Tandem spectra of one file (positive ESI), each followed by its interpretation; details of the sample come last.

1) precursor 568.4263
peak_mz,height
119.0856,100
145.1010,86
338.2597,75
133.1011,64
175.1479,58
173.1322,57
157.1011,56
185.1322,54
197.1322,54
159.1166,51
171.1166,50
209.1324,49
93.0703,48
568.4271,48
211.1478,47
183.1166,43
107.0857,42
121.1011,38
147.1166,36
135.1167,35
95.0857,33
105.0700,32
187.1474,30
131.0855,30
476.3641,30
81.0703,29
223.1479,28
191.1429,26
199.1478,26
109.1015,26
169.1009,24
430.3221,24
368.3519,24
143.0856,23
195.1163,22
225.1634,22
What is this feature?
Low-mass fragments fit 173.1322 C13H17+, 171.1166 C13H15+, 169.1009 C13H13+, 159.1166 C12H15+, 157.1011 C12H13+, 147.1166 C11H15+, 145.1010 C11H13+, 143.0856 C11H11+, 135.1167 C10H15+, 133.1011 C10H13+, 131.0855 C10H11+, 121.1011 C9H13+, 119.0856 C9H11+, 109.1015 C8H13+, 107.0857 C8H11+, 105.0700 C8H9+, 95.0857 C7H11+, 93.0703 C7H9+, 81.0703 C6H9+. Ranked ion formulas (unconfirmed): C38H54N3O+ (100% of fragment height). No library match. RT = 7.8 min

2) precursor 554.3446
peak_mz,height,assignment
184.0730,100,C5H15NO4P+
104.1072,89,C5H14NO+
424.2086,35,C18H35NO8P+
520.3392,15,
554.3457,9,precursor
536.3333,8,C26H51NO8P+ (H2O lost)
86.0968,7,C5H12N+
406.1982,6,
502.3299,3,
60.0815,2,
What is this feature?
A weak lead: PC 18:0;O, C26H52NO9P, [M+H]+. RT = 7.4 min

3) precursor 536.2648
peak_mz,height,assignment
184.0730,100,C5H15NO4P+
229.1430,21,C12H21O4+
351.2520,20,C21H35O4+
277.2156,6,C18H29O2+
210.1483,6,C12H20NO2+
104.1072,4,C5H14NO+
173.1170,4,C9H17O3+
109.1013,4,
86.0969,2,
Identity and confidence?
A weak lead: PS 18:2, C24H42NO10P, [M+H]+. A better scan would help confirm this. RT = 7.3 min

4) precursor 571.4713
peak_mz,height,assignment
571.4711,100,precursor
83.0859,46,C6H11+
97.1015,46,C7H13+
69.0704,36,C5H9+
121.1012,29,C9H13+
93.0701,27,C7H9+
81.0704,24,C6H9+
95.0858,23,C7H11+
55.0549,21,C4H7+
67.0549,20,C5H7+
111.1169,20,C8H15+
57.0706,20,C4H9+
107.0857,19,C8H11+
135.1167,18,C10H15+
79.0547,17,C6H7+
109.1014,14,C8H13+
71.0861,13,C5H11+
119.0856,10,C9H11+
133.1012,9,C10H13+
261.2207,8,C18H29O+
105.0701,8,C8H9+
91.0546,7,C7H7+
149.1323,7,C11H17+
131.0853,7,C10H11+
161.1323,7,C12H17+
85.1015,6,C6H13+
509.3043,6,
159.1166,5,C12H15+
123.1168,5,C9H15+
147.1167,5,C11H15+
125.1323,5,C9H17+
173.1323,5,C13H17+
145.1007,4,C11H13+
163.1478,3,C12H19+
317.2474,3,C21H33O2+
175.1477,2,C13H19+
Annotation?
Ion formula probably C37H63O4+. RT = 7.7 min

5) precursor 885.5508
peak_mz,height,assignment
607.2535,100,C35H35N4O6+
547.2328,97,C33H31N4O4+
606.2459,26,C35H34N4O6+•
579.2581,13,C34H35N4O5+
885.5495,13,precursor
857.5549,5,C54H73N4O5+ (CO lost)
519.2402,2,
Best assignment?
Tentatively Pheophytin-b, C=Cc1c(C)c2cc3nc(c4c5[nH]c(cc6nc(cc1[nH]2)C(C=O)=C6CC)c(C)c5C(=O)C4C(=O)OC)C(CCC(=O)OCC=C(C)CCCC(C)CCCC(C)CCCC(C)C)C3C or a related isomer (C55H72N4O6, [M+H]+). RT = 7.6 min.
Possible structures for C55H72N4O6 [M+H]+ (probability): Pheophytin-b, C=Cc1c(C)c2cc3nc(c4c5[nH]c(cc6nc(cc1[nH]2)C(C=O)=C6CC)c(C)c5C(=O)C4C(=O)OC)C(CCC(=O)OCC=C(C)CCCC(C)CCCC(C)CCCC(C)C)C3C (67%); something else (33%)

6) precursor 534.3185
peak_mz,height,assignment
184.0730,100,C5H15NO4P+
104.1072,89,C5H14NO+
534.3179,39,precursor
86.0968,7,C5H12N+
516.3069,7,C26H47NO7P+ (H2O lost)
258.1100,3,
351.2555,2,
Best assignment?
Probably PC 18:2, C26H48NO8P, as [M+H]+. RT = 7.1 min

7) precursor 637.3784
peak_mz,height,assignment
313.2730,100,C19H37O3+
91.0393,34,C3H7O3+
85.0288,31,C4H5O2+
97.0287,28,C5H5O2+
127.0389,23,C6H7O3+
239.2364,19,C16H31O+
61.0291,17,C2H5O2+
145.0493,15,C6H9O4+
183.0648,9,C9H11O4+
457.3161,9,C25H45O7+
95.0858,8,C7H11+
57.0706,8,C4H9+
71.0862,7,C5H11+
73.0289,7,C3H5O2+
201.0752,6,C9H13O5+
81.0340,6,C5H5O+
109.0286,6,C6H5O2+
99.0442,6,C5H7O2+
69.0340,6,C4H5O+
103.0392,5,C4H7O3+
85.1015,5,C6H13+
341.2685,5,C20H37O4+
109.1013,5,C8H13+
81.0704,5,C6H9+
83.0860,5,C6H11+
57.0342,5,C3H5O+
355.2845,4,C21H39O4+
97.1015,4,C7H13+
115.0389,4,
163.0596,4,
129.0550,4,
123.1168,3,
257.2475,3,
159.0649,2,
69.0704,2,
137.1322,2,
Annotation?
Ion formula probably C31H57O13+. RT = 7.8 min

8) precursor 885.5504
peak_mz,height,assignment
607.2537,100,C35H35N4O6+
547.2328,93,C33H31N4O4+
606.2457,23,C35H34N4O6+•
885.5507,13,precursor
579.2590,12,C34H35N4O5+
857.5556,5,C54H73N4O5+ (CO lost)
575.2286,2,
Which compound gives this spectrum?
Tentatively Pheophytin-b, C=Cc1c(C)c2cc3nc(c4c5[nH]c(cc6nc(cc1[nH]2)C(C=O)=C6CC)c(C)c5C(=O)C4C(=O)OC)C(CCC(=O)OCC=C(C)CCCC(C)CCCC(C)CCCC(C)C)C3C or a related isomer (C55H72N4O6, [M+H]+). Class: Tetrapyrroles and derivatives. RT = 8.0 min.
Possible structures for C55H72N4O6 [M+H]+ (probability): Pheophytin-b, C=Cc1c(C)c2cc3nc(c4c5[nH]c(cc6nc(cc1[nH]2)C(C=O)=C6CC)c(C)c5C(=O)C4C(=O)OC)C(CCC(=O)OCC=C(C)CCCC(C)CCCC(C)CCCC(C)C)C3C (67%); something else (33%)

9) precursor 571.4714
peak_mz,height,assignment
571.4709,100,precursor
83.0859,48,C6H11+
97.1014,40,C7H13+
69.0704,36,C5H9+
121.1012,30,C9H13+
95.0858,28,C7H11+
81.0703,28,C6H9+
93.0702,24,C7H9+
107.0858,20,C8H11+
55.0549,18,C4H7+
109.1013,17,C8H13+
57.0706,16,C4H9+
67.0548,16,C5H7+
79.0546,15,C6H7+
111.1170,15,C8H15+
71.0860,14,C5H11+
135.1169,14,C10H15+
119.0853,9,C9H11+
105.0700,8,C8H9+
553.5014,8,
261.2203,7,C18H29O+
149.1324,7,C11H17+
133.1010,7,C10H13+
159.1165,6,C12H15+
91.0545,6,C7H7+
147.1168,6,C11H15+
161.1322,6,C12H17+
85.1016,5,C6H13+
145.1009,5,C11H13+
173.1325,4,C13H17+
131.0854,4,C10H11+
123.1168,4,C9H15+
60.0450,4,
263.2564,3,
125.1324,3,C9H17+
243.2095,3,
Which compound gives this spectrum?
Ion formula probably C37H63O4+. RT = 8.4 min

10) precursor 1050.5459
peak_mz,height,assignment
397.3092,100,C27H41O2+
415.3197,83,C27H43O3+
253.1944,78,C19H25+
145.0493,69,C6H9O4+
271.2050,67,C19H27O+
163.0597,51,C6H11O5+
115.0390,45,C5H7O3+
85.0288,39,C4H5O2+
295.1018,35,C11H19O9+
97.0286,34,C5H5O2+
127.0388,34,C6H7O3+
283.2412,26,C21H31+
577.3717,26,
73.0290,23,C3H5O2+
325.1122,21,C12H21O10+
379.2990,19,C27H39O+
133.0493,15,C5H9O4+
259.0810,12,C11H15O7+
91.0393,10,C3H7O3+
241.0703,9,C11H13O6+
223.0599,7,C11H11O5+
433.2585,6,C25H37O6+
115.0755,6,C6H11O2+
147.1167,6,C11H15+
161.1325,4,C12H17+
159.1169,4,
109.0285,3,
157.1011,3,
251.1789,3,
125.0960,2,
109.1017,2,
99.0809,2,
135.1170,2,
121.1014,2,
395.2933,2,
127.1115,2,
Annotation?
Tentatively CC1CCC2(OC1)OC1CC3C4CC=C5CC(OC6OC(CO)C(OC7OC(CO)C(O)C(OC8OC(CO)C(O)C8O)C7OC7OC(CO)C(O)C(O)C7O)C(O)C6O)CCC5(C)C4CCC3(C)C1C2C or a related isomer (C50H80O22, [M+NH4]+). RT = 7.3 min.
Possible structures for C50H80O22 [M+NH4]+ (probability): CC1CCC2(OC1)OC1CC3C4CC=C5CC(OC6OC(CO)C(OC7OC(CO)C(O)C(OC8OCC(O)C(O)C8O)C7OC7OC(CO)C(O)C(O)C7O)C(O)C6O)CCC5(C)C4CCC3(C)C1C2C (14%); CC1CCC2(OC1)OC1CC3C4CC=C5CC(OC6OC(CO)C(OC7OC(CO)C(O)C(OC8OC(CO)C(O)C8O)C7OC7OC(CO)C(O)C(O)C7O)C(O)C6O)CCC5(C)C4CCC3(C)C1C2C (4%); something else (82%)

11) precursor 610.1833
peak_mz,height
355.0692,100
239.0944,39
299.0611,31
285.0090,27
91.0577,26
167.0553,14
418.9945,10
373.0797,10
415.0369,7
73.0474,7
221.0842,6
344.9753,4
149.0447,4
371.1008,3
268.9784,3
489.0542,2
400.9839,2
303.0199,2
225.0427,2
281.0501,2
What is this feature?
Reads as siloxane background ion. RT = 8.3 min

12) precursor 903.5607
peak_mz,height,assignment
625.2638,100,C35H37N4O7+
607.2534,53,C35H35N4O6+
565.2428,44,C33H33N4O5+
538.2559,44,C29H36N3O7+
903.5571,37,precursor
537.2495,32,C32H33N4O4+
885.5471,21,
624.2542,16,
606.2477,15,C37H36NO7+
547.2310,15,C30H33N3O7+•
503.2447,15,
581.2751,14,C34H37N4O5+
521.2546,10,
564.2295,6,
546.2214,5,C30H32N3O7+
593.2362,4,
566.2454,4,
597.2654,4,
575.2216,4,
799.5472,3,
623.2481,3,
494.2679,3,
589.2443,3,
615.0376,3,
284.3009,3,
211.0960,2,
197.9024,2,
158.1682,2,
Identity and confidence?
Tentatively C=Cc1c(C)c2cc3nc(c4c5nc(cc6[nH]c(cc1[nH]2)c(C)c6CC)C(C)=C5C(=O)OC4(O)C(=O)OC)C(CCC(=O)OCC=C(C)CCCC(C)CCCC(C)CCCC(C)C)C3C or a related isomer (C55H74N4O7, [M+H]+). RT = 8.0 min.
Possible structures for C55H74N4O7 [M+H]+ (probability): C=Cc1c(C)c2cc3nc(c4c5nc(cc6[nH]c(cc1[nH]2)c(C)c6CC)C(C)=C5C(=O)OC4(O)C(=O)OC)C(CCC(=O)OCC=C(C)CCCC(C)CCCC(C)CCCC(C)C)C3C (62%); something else (38%)

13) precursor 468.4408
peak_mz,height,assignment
468.4402,100,precursor
368.3517,56,C23H46NO2+
311.2938,14,C20H39O2+
328.3204,11,C20H42NO2+
62.0607,6,C2H8NO+
123.1167,3,C9H15+
102.0917,2,C5H12NO+
412.3782,2,
85.0652,2,
What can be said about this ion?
Likely CCCCCCCCCCCCCCCCCC(=O)OCCN1C(C)(C)CC(O)CC1(C)C or a close isomer (C29H57NO3, [M+H]+). Class: Fatty Acyls. RT = 7.6 min.
Possible structures for C29H57NO3 [M+H]+ (probability): CCCCCCCCCCCCCCCCCC(=O)OCCN1C(C)(C)CC(O)CC1(C)C (70%); something else (30%)

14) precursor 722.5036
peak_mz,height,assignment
89.0601,100,C4H9O2+
133.0858,85,C6H13O3+
291.2314,44,C19H31O2+
177.1121,30,C8H17O4+
71.0861,29,C5H11+
87.0444,27,C4H7O2+
85.1016,27,C6H13+
247.2050,25,C17H27O+
131.0703,13,C6H11O3+
165.0906,13,C10H13O2+
57.0705,11,C4H9+
121.0647,9,C8H9O+
211.1325,8,C12H19O3+
175.0964,7,C8H15O4+
147.0800,6,C10H11O+
722.5115,5,precursor
705.4784,5,C37H69O12+ (NH3 lost)
209.1162,5,
273.2205,5,C19H29O+
335.2572,4,
149.0960,4,
193.1218,4,
191.1064,3,
107.0701,3,
221.1375,3,
317.2479,3,
163.1121,3,
283.1762,3,
289.2520,2,
260.2782,2,
59.0498,2,
235.1335,2,
113.1283,2,
73.0655,2,
341.1847,2,
306.9658,2,
Annotation?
Tentatively CCCCCCCCCc1ccc(OCCOCCOCCOCCOCCOCCOCCOCCOCCOCCOCCO)cc1 or a related isomer (C37H68O12, [M+NH4]+). RT = 8.4 min.
Possible structures for C37H68O12 [M+NH4]+ (probability): CCCCCCCCCc1ccc(OCCOCCOCCOCCOCCOCCOCCOCCOCCOCCOCCO)cc1 (37%); CCCCCCC(C)(C)c1ccc(OCCOCCOCCOCCOCCOCCOCCOCCOCCOCCOCCO)cc1 (11%); CCC(C)CCC(CC)c1ccc(OCCOCCOCCOCCOCCOCCOCCOCCOCCOCCOCCO)cc1 (6%); something else (46%)

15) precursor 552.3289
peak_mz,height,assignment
184.0731,100,C5H15NO4P+
104.1072,87,C5H14NO+
424.2083,29,C18H35NO8P+
518.3248,8,
552.3322,8,precursor
86.0969,7,C5H12N+
59.0737,6,
534.3176,4,C26H49NO8P+ (H2O lost)
406.1976,4,C18H33NO7P+
124.9998,3,
550.6842,2,
258.1115,2,
What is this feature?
A weak lead: LPC 18:2;O2, C26H50NO9P, [M+H]+. RT = 7.1 min

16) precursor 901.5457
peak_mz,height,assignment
623.2485,100,C35H35N4O7+
563.2277,49,C33H31N4O5+
605.2382,34,C35H33N4O6+
591.2223,21,C34H31N4O6+
622.2404,18,C35H34N4O7+•
545.2178,18,C33H29N4O4+
547.2320,12,
901.5352,10,
573.2143,8,C34H29N4O5+
745.7200,5,
562.2176,4,
297.1226,4,
69.0707,4,
253.1340,3,
517.2221,3,
745.8585,3,
595.2529,3,
529.2220,2,
83.0859,2,
577.2418,2,
617.5363,2,
344.6578,2,
What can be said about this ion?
Ion formula probably C55H73N4O7+. RT = 7.7 min.
Possible structures for C55H72N4O7 [M+H]+ (probability): C=CC1=C(C)C2=NC1=CC1=NC(=C(CC)C1=CO)C=c1[nH]c3c(c1C)C(=O)C(O)(C(=O)OC)C=3C1=NC(=C2)C(C)C1CCC(=O)OCC=C(C)CCCC(C)CCCC(C)CCCC(C)C (50%); something else (50%)

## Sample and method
Source: Clivia miniata
MS platform: Orbitrap Fusion
Setting: botanical garden, adult live plants
Material: stem
Title: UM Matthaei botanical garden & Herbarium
